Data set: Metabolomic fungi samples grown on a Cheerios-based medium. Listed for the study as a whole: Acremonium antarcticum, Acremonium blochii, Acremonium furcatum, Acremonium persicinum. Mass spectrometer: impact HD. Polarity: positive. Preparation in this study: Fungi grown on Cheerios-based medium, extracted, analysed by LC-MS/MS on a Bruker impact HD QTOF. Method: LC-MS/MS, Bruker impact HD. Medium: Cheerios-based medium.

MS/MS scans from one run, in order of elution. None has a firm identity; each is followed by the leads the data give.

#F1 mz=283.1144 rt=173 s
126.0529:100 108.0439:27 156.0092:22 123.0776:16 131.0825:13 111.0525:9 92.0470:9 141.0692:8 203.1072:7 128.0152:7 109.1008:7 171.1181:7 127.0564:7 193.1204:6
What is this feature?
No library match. Formula: undetermined. Low-mass fragments fit 141.0692 C11H9+, 109.1008 C8H13+, 108.0439 C6H6NO+.

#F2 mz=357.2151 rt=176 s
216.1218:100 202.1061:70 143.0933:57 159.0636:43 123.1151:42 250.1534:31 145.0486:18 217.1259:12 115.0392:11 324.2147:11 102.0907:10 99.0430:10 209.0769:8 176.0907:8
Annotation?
Probably not a sample metabolite as such: magnesium adduct ion, MgC17H34N2O2Cl+. Estimated probability 0.51.

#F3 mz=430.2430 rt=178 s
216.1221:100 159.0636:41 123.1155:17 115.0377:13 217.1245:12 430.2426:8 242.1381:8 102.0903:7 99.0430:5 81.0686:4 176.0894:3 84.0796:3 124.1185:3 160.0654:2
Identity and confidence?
Likely COC(=O)CCC(=O)OCCN1C(C)(C)CC(OC(=O)CCC(=O)OC)CC1(C)C (C21H35NO8, [M+H]+). Likely class: Carboxylic acids and derivatives. Estimated probability 0.78.
Candidates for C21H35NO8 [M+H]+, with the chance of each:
COC(=O)CCC(=O)OCCN1C(C)(C)CC(OC(=O)CCC(=O)OC)CC1(C)C 0.78
something else 0.22
Annotated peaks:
m/z 430.2426 precursor
m/z 216.1221 C10H18NO4+
m/z 159.0636 C7H11O4+ from *CCOC(=O)CCC(=O)OC
m/z 123.1155 C9H15+
m/z 115.0377 C5H7O3+ from *C(=O)CCC(=O)OC
m/z 102.0903 C5H12NO+
m/z 99.0430 C5H7O2+
m/z 81.0686 C6H9+

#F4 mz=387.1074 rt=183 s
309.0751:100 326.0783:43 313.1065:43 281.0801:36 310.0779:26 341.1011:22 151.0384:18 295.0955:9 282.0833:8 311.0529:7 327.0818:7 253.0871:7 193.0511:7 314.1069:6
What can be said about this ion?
The ion is C20H19O8+. A better scan would help confirm this.

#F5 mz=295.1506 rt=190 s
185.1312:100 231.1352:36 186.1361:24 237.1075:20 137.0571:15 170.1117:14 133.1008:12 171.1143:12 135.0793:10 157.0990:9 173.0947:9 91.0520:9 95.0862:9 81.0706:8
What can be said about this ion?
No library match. Formula: undetermined. Low-mass fragments fit 133.1008 C10H13+.

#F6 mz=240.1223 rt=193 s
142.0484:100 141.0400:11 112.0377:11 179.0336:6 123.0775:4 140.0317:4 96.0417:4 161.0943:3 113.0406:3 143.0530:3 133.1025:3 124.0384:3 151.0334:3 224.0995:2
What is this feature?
Likely Dihydroisoflavipucine, Cc1cc2c(c(=O)[nH]1)OC(C(O)CC(C)C)O2 (C12H17NO4, [M+H]+). A better scan would help confirm this. Estimated probability 0.76.
Candidates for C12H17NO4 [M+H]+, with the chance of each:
Dihydroisoflavipucine, Cc1cc2c(c(=O)[nH]1)OC(C(O)CC(C)C)O2 0.76
something else 0.24
Annotated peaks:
m/z 142.0484 C6H8NO3+
m/z 141.0400 C6H7NO3+•
m/z 112.0377 C5H6NO2+

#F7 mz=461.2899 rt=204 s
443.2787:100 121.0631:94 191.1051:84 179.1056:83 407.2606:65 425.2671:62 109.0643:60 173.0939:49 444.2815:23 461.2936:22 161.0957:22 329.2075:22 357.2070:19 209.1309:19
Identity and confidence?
Ion formula probably C27H41O6+. Estimated probability 0.90.
Annotated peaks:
m/z 425.2671 C27H37O4+
m/z 329.2075 C21H29O3+
m/z 209.1309 C16H17+
m/z 191.1051 C12H15O2+
m/z 179.1056 C11H15O2+
m/z 173.0939 C12H13O+
m/z 161.0957 C11H13O+
m/z 121.0631 C8H9O+
m/z 109.0643 C7H9O+

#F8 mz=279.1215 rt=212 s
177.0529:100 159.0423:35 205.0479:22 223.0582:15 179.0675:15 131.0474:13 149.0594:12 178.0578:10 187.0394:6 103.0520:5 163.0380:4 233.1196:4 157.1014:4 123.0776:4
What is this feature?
Likely formula C15H18O5 ([M+H]+, ion C15H19O5+). Estimated probability 0.76.
Annotated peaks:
m/z 223.0582 C11H11O5+
m/z 205.0479 C11H9O4+
m/z 177.0529 C10H9O3+
m/z 163.0380 C9H7O3+
m/z 159.0423 C10H7O2+
m/z 149.0594 C9H9O2+
m/z 131.0474 C9H7O+

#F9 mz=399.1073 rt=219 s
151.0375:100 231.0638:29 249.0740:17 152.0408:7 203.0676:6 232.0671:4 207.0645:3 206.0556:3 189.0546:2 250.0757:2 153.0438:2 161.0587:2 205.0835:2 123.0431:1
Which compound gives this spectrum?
Tentatively Mitorubrinol, Cc1cc(O)cc(O)c1C(=O)OC1(C)C(=O)C=C2C=C(C=CCO)OC=C2C1=O or a related isomer (C21H18O8, [M+H]+). Estimated probability 0.51.
Candidates, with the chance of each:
Mitorubrinol, Cc1cc(O)cc(O)c1C(=O)OC1(C)C(=O)C=C2C=C(C=CCO)OC=C2C1=O as [M+H]+ 0.40
Montagnuphilone A, Cc1cc(O)cc(O)c1C(=O)OC1CC2=C(COC(C=CC(=O)O)=C2)C(=O)C1(C)O as [M+H-H2O]+ 0.04
something else 0.56
Annotated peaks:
m/z 249.0740 C13H13O5+
m/z 231.0638 C13H11O4+
m/z 203.0676 C12H11O3+
m/z 151.0375 C8H7O3+

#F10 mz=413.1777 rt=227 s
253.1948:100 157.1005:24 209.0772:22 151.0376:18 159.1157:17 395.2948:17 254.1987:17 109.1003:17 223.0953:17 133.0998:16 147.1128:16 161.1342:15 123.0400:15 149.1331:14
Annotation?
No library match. Formula: undetermined. Low-mass fragments fit 159.1157 C12H15+, 157.1005 C12H13+, 133.0998 C10H13+, 109.1003 C8H13+.

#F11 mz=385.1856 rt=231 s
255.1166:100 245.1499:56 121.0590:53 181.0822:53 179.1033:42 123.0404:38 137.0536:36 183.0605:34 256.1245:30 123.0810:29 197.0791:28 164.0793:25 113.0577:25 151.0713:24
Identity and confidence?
Ion formula probably C20H25N4O4+.

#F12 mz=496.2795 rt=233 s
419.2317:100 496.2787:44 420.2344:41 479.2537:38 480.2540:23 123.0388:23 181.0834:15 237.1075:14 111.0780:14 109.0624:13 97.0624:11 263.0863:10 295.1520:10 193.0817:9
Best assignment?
Ion formula probably C28H38N3O5+. Estimated probability 0.54.
Annotated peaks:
m/z 496.2787 precursor
m/z 419.2317 C26H31N2O3+
m/z 295.1520 C16H23O5+
m/z 109.0624 C5H7N3+•

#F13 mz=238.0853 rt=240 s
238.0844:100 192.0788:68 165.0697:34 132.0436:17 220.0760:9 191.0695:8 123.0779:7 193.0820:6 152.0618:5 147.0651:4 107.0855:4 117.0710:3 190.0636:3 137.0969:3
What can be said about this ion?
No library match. Formula: undetermined. Neutral losses: CH2O2 to 192.0788. Low-mass fragments fit 107.0855 C8H11+.

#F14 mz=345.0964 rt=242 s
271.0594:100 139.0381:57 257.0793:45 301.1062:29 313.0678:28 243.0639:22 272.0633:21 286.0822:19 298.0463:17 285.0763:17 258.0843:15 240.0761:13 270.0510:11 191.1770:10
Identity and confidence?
Likely Trypacidin, COC(=O)C1=CC(=O)C=C(OC)C12Oc1cc(C)cc(OC)c1C2=O (C18H16O7, [M+H]+). Likely class: Benzofurans. Estimated probability 0.81.
Candidates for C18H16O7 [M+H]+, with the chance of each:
Trypacidin, COC(=O)C1=CC(=O)C=C(OC)C12Oc1cc(C)cc(OC)c1C2=O 0.81
something else 0.19
Annotated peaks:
m/z 313.0678 C17H13O6+
m/z 298.0463 C16H10O6+•
m/z 286.0822 C16H14O5+•
m/z 270.0510 C15H10O5+•
m/z 257.0793 C15H13O4+
m/z 243.0639 C14H11O4+
m/z 240.0761 C15H12O3+•
m/z 139.0381 C7H7O3+

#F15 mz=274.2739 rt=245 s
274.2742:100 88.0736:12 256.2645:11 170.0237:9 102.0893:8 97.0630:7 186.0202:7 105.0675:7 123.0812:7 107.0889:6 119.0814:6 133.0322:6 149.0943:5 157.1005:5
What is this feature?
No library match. Formula: undetermined.
